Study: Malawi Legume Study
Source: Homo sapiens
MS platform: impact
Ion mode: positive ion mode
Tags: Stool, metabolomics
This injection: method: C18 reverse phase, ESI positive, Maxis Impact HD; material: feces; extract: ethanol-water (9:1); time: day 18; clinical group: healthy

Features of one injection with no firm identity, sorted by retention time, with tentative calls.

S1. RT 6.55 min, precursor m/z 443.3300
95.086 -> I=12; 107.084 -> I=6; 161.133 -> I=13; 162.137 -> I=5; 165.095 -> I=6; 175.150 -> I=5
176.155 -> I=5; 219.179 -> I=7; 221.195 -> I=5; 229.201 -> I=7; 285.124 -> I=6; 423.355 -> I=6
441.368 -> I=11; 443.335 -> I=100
Low-mass fragments fit 161.133 C12H17+, 95.086 C7H11+.

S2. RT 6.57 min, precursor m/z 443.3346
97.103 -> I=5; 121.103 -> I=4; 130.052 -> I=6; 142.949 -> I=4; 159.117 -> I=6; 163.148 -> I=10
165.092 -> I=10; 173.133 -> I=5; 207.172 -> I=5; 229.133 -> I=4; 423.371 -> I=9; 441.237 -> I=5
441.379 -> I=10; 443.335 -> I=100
Ion formula probably C23H48NaO6+. Another ion of the same compound would help confirm this.

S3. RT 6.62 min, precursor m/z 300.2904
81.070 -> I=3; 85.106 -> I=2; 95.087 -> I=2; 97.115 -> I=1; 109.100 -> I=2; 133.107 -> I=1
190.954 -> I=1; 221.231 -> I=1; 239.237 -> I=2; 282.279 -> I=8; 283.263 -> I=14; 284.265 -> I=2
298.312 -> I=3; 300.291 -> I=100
Likely Palmitoylethanolamide, CCCCCCCCCCCCCCCC(=O)NCCO or a close isomer (C18H37NO2, [M+H]+). (p = 0.70).
Structure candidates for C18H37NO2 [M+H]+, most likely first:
Palmitoylethanolamide, CCCCCCCCCCCCCCCC(=O)NCCO, p=0.34
other, p=0.66
Fragment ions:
300.291 C18H38NO2+ (precursor)
283.263 C18H35O2+ (loss of NH3)
282.279 C18H36NO+ (loss of H2O)
239.237 C16H31O+ (loss of C2H7NO)
81.070 C6H9+

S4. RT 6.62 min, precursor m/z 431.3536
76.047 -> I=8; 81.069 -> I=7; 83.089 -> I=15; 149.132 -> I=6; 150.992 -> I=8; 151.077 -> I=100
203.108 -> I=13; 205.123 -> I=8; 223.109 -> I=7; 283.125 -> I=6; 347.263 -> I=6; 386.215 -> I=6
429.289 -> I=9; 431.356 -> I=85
Ion formula probably C28H47O3+. (p = 0.55).
Fragment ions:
431.356 C28H47O3+ (precursor)
205.123 C13H17O2+
203.108 C13H15O2+
151.077 C9H11O2+
149.132 C11H17+
81.069 C6H9+

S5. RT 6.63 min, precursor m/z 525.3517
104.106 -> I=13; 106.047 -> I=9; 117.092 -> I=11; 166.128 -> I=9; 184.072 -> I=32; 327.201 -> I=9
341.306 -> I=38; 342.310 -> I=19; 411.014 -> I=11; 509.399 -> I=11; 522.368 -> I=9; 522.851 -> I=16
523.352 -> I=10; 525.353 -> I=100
Low-mass fragments fit 117.092 C6H13O2+.

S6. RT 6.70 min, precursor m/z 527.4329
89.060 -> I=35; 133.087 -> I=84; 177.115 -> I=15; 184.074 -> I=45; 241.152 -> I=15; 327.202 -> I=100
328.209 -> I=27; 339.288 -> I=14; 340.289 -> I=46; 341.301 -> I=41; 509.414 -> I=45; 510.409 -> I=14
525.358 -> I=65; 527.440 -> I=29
Low-mass fragments fit 89.060 C4H9O2+.

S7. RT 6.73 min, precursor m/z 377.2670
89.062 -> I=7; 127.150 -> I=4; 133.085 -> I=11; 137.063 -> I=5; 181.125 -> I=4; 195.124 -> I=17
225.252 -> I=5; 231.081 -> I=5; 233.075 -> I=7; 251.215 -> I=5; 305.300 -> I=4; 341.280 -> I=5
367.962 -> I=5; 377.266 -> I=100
Ion formula probably C23H37O4+. This scan alone may not settle the call.

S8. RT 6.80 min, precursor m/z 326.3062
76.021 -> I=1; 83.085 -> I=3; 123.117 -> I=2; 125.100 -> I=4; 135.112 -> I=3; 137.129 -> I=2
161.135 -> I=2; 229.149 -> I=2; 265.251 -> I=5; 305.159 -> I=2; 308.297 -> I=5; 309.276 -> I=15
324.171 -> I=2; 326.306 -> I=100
C20H40NO2+; most likely C20H39NO2 as [M+H]+. No structure assigned.

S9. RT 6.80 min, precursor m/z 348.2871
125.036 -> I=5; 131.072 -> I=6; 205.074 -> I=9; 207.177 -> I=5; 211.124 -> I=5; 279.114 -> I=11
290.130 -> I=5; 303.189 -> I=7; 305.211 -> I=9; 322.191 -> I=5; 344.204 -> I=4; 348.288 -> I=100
Ion formula probably C22H38NO2+. This scan alone may not settle the call.

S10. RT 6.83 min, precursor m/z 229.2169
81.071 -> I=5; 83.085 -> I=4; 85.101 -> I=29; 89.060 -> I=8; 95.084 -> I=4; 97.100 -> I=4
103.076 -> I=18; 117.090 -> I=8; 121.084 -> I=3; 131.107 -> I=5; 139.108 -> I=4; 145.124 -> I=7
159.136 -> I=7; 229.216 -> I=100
C14H29O2+; most likely C14H28O2 as [M+H]+. No structure assigned. Likely class: Fatty Acyls. This scan alone may not settle the call. (p = 0.93).
Structure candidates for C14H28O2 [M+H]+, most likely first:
Ethyl dodecanoate, CCCCCCCCCCCC(=O)OCC, p=0.07
Myristic acid, CCCCCCCCCCCCCC(=O)O, p=0.07
other, p=0.86
Fragment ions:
229.216 C14H29O2+ (precursor)
131.107 C7H15O2+ (loss of C7H14)
103.076 C5H11O2+
97.100 C7H13+
85.101 C6H13+
83.085 C6H11+

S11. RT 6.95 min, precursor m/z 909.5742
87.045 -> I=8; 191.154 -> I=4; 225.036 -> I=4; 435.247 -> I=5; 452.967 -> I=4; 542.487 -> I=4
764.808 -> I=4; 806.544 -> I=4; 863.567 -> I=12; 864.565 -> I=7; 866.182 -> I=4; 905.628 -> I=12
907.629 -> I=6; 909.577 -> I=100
Mass differences fit CH2O2 to 863.567. Low-mass fragments fit 87.045 C4H7O2+.

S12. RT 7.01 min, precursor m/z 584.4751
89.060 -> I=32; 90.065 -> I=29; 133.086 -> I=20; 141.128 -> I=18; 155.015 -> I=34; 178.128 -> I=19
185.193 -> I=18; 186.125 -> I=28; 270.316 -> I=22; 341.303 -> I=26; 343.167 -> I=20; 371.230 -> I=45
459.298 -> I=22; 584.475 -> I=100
Ion formula probably C30H66NO9+.

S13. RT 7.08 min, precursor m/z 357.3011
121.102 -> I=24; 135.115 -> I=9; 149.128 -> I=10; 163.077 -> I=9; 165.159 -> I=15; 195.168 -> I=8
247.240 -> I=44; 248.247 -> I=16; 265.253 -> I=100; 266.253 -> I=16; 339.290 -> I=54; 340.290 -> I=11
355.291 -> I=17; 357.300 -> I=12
A weak lead: MG 18:1, C21H40O4, [M+H]+. (p = 0.58).
Fragment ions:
357.300 C21H41O4+ (precursor)
339.290 C21H39O3+ (loss of H2O)
265.253 C18H33O+ (loss of C3H8O3)
121.102 C9H13+

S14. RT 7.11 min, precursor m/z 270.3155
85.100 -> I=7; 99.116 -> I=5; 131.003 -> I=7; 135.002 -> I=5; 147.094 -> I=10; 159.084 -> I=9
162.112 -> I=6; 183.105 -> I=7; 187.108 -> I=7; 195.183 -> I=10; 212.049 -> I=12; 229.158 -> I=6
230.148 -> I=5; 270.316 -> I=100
Ion formula probably C18H40N+.

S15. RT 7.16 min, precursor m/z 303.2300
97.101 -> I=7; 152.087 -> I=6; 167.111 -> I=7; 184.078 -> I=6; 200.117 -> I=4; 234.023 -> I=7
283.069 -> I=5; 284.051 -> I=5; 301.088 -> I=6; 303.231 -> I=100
Ion formula probably C20H31O2+. This scan alone may not settle the call.

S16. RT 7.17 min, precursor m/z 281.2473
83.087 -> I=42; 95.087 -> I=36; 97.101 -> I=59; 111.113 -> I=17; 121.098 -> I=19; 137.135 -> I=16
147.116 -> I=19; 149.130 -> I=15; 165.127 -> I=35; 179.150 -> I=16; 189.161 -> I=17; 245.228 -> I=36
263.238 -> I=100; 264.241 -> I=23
C18H33O2+; most likely C18H32O2 as [M+H]+. No structure assigned. Likely class: Fatty Acyls. (p = 0.81).
Fragment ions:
263.238 C18H31O+ (loss of H2O)
245.228 C18H29+ (loss of 2 H2O)
165.127 C11H17O+
147.116 C11H15+
97.101 C7H13+
83.087 C6H11+

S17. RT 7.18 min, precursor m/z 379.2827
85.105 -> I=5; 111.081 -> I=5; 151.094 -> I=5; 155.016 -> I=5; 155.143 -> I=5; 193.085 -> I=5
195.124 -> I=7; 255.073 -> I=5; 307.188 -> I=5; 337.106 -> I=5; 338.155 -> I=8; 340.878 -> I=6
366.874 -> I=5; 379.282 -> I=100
Ion formula probably C23H39O4+. This scan alone may not settle the call.

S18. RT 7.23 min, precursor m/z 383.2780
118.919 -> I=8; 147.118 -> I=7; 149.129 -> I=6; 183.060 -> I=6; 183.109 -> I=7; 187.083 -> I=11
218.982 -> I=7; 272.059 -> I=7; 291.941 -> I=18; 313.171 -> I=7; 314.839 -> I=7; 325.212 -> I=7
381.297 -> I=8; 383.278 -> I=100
Ion formula probably C22H39O5+. This scan alone may not settle the call.

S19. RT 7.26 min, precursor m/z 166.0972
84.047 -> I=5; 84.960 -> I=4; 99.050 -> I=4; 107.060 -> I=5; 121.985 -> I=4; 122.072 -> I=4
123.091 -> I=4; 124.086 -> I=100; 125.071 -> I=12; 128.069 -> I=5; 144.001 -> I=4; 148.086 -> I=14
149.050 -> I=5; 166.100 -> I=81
Mass differences fit H2O to 148.086, C2H2O to 124.086. Ranked ion formulas (unconfirmed): C8H12N3O+ 0.94. The first would be C8H11N3O as [M+H]+. Assuming C8H12N3O+: main product ions: 148.086 C8H10N3+, 125.071 C6H9N2O+, 124.086 C6H10N3+, 107.060 C6H7N2+.

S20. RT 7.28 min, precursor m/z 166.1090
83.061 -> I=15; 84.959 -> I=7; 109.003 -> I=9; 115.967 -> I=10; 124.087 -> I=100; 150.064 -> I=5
C7H12N5+; most likely C7H11N5 as [M+H]+. No structure assigned. (p = 0.84).
Structure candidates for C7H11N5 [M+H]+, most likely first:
2-(4,6-dimethylpyrimidin-2-yl)guanidine, Cc1cc(C)nc(N=C(N)N)n1, p=0.11
2-(2,6-dimethylpyrimidin-4-yl)guanidine, Cc1cc(N=C(N)N)nc(C)n1, p=0.05
2,3-dimethyl-1H-imidazo[1,2-c]imidazole-5,7-diamine, Cc1[nH]c2c(N)nc(N)n2c1C, p=0.03
other, p=0.81
Fragment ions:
124.087 C6H10N3+ (loss of CH2N2)
83.061 C4H7N2+ (loss of C3H5N3)

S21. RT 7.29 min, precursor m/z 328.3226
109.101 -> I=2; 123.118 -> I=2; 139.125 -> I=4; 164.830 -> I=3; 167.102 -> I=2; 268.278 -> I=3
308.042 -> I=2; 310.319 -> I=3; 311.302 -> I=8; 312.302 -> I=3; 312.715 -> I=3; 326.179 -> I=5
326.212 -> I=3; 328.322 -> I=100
The ion is C20H42NO2+. This scan alone may not settle the call.

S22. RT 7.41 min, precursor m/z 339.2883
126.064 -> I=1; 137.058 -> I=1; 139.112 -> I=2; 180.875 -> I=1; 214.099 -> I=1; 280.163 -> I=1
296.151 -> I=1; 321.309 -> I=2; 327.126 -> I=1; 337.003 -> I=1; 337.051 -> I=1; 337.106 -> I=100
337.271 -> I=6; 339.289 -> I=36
Ion formula probably C21H39O3+. This scan alone may not settle the call. Much of the strong signal is not assigned to this ion.

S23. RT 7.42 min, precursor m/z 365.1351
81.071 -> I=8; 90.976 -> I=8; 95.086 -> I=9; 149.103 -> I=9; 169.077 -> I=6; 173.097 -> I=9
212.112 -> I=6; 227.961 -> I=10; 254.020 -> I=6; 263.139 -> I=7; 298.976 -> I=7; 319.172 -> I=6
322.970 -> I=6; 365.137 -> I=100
Ion formula probably C20H22NaO5+. Another ion of the same compound would help confirm this.

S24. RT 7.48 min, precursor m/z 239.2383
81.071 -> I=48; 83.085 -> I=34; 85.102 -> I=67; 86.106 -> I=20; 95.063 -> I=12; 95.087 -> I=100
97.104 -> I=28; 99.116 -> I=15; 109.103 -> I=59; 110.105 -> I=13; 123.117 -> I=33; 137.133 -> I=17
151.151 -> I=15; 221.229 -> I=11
The ion is C16H31O+. This scan alone may not settle the call.

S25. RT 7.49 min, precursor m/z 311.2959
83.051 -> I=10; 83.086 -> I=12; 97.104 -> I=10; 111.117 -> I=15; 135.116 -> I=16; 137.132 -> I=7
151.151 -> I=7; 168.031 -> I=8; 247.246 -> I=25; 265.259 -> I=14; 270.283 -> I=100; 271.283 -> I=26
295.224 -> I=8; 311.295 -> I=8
Ion formula probably C20H39O2+. Much of the strong signal is not assigned to this ion.

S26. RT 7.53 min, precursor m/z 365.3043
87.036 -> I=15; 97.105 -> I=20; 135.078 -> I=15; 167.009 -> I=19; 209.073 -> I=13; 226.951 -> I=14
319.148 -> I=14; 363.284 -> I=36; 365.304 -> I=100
Ion formula probably C23H41O3+. This scan alone may not settle the call.

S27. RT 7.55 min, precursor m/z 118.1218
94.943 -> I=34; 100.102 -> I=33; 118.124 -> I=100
Ion formula probably C6H16NO+. This scan alone may not settle the call.

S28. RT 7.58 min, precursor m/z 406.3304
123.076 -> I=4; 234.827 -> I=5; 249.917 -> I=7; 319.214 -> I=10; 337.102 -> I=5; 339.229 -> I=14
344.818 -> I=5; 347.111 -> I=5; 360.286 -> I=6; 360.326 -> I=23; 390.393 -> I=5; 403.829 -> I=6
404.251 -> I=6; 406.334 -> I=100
Ion formula probably C25H44NO3+.

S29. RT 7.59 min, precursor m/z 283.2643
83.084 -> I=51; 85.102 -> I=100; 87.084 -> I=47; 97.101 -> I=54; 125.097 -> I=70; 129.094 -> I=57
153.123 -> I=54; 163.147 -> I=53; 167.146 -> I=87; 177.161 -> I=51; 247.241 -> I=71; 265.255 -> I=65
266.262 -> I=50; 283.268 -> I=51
Mass differences fit H2O to 265.255. Low-mass fragments fit 125.097 C8H13O+, 97.101 C7H13+, 85.102 C6H13+, 83.084 C6H11+.
